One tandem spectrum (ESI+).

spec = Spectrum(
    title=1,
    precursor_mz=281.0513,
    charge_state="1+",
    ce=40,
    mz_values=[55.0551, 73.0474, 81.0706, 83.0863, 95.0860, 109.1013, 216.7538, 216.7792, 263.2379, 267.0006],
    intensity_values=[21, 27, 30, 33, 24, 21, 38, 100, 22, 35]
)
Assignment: Low-mass fragments fit 55.0551 C4H7+. No confident formula. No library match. The spectrum may be mixed. Eluted at 0.2 min.

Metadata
Species: Triticum aestivum
Instrument: Thermo Q Exactive HF-X Orbitrap
Method: positive polarity, C18
Strain: Zhoumai 22
Material: grain
Extract: 80% methanol
Sample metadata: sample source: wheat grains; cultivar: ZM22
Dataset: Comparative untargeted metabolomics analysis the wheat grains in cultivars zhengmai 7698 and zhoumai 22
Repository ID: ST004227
